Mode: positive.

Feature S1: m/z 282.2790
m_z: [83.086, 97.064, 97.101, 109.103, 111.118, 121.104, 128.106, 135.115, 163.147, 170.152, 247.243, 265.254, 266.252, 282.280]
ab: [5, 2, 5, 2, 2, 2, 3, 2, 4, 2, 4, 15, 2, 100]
ann: ["C6H11+", "C6H9O+", "C7H13+", null, "C8H15+", null, "C7H14NO+", null, null, null, "C18H31+ (loss of H2O + NH3)", "C18H33O+ (loss of NH3)", null, "precursor"]
Annotation: Likely the lipid FA 18:1 amide (C18H35NO, [M+H]+). (p = 0.77). It comes off at 562 s.

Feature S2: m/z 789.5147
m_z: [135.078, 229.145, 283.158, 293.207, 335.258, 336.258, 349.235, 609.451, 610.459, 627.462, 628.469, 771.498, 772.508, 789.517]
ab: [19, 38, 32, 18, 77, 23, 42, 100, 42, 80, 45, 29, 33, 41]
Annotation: Losses from the precursor: C6H10O5 to 627.462, C6H12O6 to 609.451. Formula: undetermined. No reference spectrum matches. It comes off at 578 s.

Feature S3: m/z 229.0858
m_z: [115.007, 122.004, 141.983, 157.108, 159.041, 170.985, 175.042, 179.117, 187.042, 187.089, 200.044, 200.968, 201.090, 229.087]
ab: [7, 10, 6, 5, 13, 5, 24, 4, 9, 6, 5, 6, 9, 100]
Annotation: Ion C14H13O3+, likely [M+H]+ of C14H12O3; structure open. It comes off at 586 s.

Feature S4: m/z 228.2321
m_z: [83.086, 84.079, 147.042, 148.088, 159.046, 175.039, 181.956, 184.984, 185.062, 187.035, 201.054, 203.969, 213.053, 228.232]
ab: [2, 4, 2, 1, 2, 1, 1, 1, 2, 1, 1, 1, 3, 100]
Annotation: Ion formula probably C14H30NO+. It comes off at 570 s.

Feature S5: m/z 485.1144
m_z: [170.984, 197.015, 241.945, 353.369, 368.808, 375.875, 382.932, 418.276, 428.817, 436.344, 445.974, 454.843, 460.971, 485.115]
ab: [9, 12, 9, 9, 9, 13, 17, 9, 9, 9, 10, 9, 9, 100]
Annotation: Ion formula probably C23H21F3N2NaO3S+. Another ion of the same compound would help confirm this. It comes off at 548 s.

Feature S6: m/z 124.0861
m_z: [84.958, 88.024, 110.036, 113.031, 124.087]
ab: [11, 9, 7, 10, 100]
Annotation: Ion formula probably C6H10N3+. A better scan would help confirm this. It comes off at 570 s.

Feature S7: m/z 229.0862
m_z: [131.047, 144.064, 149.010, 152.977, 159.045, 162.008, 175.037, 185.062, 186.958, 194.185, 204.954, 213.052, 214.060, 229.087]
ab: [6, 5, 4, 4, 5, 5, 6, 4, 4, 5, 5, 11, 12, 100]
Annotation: Ion C14H13O3+, likely [M+H]+ of C14H12O3; structure open. It comes off at 552 s.

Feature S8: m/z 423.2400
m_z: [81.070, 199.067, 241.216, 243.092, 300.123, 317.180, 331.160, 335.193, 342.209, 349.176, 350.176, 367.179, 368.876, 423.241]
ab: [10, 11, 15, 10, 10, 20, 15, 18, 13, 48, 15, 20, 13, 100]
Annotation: Losses from the precursor: C4H8 to 367.179. Fragments with one fitting formula: 81.070 C6H9+. Formula: undetermined. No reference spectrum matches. It comes off at 565 s.

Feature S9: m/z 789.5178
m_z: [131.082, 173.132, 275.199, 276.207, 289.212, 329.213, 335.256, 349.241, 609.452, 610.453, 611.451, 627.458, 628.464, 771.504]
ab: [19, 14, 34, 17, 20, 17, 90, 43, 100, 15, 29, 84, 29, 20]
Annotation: Losses from the precursor: H2O to 771.504, C6H12O6 to 609.452. Formula: undetermined. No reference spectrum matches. It comes off at 576 s.

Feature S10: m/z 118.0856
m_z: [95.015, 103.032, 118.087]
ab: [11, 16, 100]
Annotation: The ion is C5H12NO2+. A better scan would help confirm this. It comes off at 599 s.

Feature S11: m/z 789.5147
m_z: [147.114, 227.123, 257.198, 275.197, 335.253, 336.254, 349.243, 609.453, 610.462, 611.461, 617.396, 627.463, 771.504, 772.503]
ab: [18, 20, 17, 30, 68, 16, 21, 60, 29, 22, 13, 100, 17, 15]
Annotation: Losses from the precursor: H2O to 771.504, C6H10O5 to 627.463, C6H12O6 to 609.453. Formula: undetermined. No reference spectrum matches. It comes off at 577 s.

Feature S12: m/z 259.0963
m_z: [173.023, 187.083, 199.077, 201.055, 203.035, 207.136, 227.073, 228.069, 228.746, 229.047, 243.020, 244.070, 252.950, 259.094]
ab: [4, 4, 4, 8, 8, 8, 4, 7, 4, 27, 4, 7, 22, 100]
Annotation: The ion is C15H15O4+. It comes off at 576 s.

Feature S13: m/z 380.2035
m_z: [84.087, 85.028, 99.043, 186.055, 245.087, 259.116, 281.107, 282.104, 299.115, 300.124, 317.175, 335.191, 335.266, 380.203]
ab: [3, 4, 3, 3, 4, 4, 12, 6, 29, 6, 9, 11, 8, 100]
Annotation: Formula: undetermined. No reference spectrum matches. It comes off at 567 s.

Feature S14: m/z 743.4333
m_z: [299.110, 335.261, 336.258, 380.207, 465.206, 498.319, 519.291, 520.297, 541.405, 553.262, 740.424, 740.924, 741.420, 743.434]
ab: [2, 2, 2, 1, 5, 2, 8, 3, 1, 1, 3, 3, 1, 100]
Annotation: Formula: undetermined. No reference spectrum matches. It comes off at 565 s.

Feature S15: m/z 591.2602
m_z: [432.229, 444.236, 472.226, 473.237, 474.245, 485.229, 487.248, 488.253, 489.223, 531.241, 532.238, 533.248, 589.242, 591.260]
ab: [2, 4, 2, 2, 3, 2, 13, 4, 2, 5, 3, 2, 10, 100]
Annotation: Losses from the precursor: C2H4O2 to 531.241. Formula: undetermined. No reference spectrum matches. It comes off at 589 s.

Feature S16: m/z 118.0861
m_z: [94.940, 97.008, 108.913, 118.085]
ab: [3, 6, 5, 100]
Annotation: Ion formula probably C5H12NO2+. It comes off at 567 s.

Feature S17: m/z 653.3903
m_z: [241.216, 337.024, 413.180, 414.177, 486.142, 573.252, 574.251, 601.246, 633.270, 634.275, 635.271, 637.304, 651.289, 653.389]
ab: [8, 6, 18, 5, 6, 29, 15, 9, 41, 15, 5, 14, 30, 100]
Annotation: The ion is C33H58NaO11+. A better scan would help confirm this. Some main peaks are unassigned, so the spectrum may be mixed. It comes off at 599 s.

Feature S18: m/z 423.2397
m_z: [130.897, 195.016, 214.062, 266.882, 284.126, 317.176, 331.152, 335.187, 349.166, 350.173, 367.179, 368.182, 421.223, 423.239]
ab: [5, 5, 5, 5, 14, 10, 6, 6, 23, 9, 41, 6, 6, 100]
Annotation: Losses from the precursor: C4H8 to 367.179. Ranked ion formulas (unconfirmed): C24H31N4O3+, score 0.11. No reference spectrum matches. It comes off at 574 s.

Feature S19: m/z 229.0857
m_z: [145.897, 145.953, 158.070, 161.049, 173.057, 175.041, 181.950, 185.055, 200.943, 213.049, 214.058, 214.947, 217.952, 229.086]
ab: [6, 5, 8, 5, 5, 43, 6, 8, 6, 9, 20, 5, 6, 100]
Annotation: The ion is C14H13O3+. A better scan would help confirm this. It comes off at 587 s.

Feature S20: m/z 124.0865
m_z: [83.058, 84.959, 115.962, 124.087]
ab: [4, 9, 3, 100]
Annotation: Ion formula probably C6H10N3+. A better scan would help confirm this. It comes off at 572 s.

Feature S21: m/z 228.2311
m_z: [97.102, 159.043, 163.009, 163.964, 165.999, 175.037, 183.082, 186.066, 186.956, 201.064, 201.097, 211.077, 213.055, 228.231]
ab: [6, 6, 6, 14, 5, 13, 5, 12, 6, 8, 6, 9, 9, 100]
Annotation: Ion formula probably C14H30NO+. A better scan would help confirm this. It comes off at 563 s.

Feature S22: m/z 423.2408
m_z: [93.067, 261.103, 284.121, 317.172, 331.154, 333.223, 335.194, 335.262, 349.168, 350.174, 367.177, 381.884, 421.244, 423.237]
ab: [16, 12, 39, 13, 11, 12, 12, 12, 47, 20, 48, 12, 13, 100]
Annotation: Losses from the precursor: C4H8 to 367.177. Formula: undetermined. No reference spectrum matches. It comes off at 574 s.

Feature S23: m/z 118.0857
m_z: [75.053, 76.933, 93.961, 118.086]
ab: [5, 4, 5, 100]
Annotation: Ion formula probably C5H12NO2+. A better scan would help confirm this. It comes off at 600 s.

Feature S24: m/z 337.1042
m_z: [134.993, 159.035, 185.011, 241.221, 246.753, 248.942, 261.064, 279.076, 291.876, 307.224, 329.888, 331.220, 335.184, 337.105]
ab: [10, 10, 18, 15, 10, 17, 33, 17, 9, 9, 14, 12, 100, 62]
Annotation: Ion formula probably C18H18NaO5+. A better scan would help confirm this. Some main peaks are unassigned, so the spectrum may be mixed. It comes off at 599 s.

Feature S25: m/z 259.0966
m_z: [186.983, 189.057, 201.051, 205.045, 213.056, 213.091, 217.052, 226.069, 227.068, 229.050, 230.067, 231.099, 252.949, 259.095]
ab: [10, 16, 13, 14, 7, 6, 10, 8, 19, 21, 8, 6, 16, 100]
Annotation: The ion is C15H15O4+. It comes off at 573 s.

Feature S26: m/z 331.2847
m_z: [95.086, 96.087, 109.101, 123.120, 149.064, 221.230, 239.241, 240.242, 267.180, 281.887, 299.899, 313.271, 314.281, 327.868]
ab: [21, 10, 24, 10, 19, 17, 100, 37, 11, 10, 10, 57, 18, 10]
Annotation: Ion C19H39O4+, likely [M+H]+ of C19H38O4; structure open. Some main peaks are unassigned, so the spectrum may be mixed. It comes off at 559 s.

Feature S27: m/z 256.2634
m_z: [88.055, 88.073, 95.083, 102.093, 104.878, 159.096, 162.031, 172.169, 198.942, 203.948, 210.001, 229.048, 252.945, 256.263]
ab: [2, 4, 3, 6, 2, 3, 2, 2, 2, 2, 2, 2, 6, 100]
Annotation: Ion formula probably C16H34NO+. It comes off at 548 s.

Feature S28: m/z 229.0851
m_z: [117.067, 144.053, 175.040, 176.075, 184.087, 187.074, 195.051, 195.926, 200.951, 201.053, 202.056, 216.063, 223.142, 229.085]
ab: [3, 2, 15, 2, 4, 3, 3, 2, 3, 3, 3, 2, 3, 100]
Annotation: Ion formula probably C14H13O3+. It comes off at 553 s.

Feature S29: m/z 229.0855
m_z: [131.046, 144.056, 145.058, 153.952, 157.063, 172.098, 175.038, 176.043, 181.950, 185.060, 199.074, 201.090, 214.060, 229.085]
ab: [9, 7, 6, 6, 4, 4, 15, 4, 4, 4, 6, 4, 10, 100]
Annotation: The ion is C14H13O3+. It comes off at 584 s.

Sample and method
Source: Citrus sinensis
MS platform: maXis 4G
Preparation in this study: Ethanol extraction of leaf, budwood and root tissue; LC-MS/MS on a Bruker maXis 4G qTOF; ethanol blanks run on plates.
Extract: ethanol
Material: Leaf
Strain: Hamlin scion
Study: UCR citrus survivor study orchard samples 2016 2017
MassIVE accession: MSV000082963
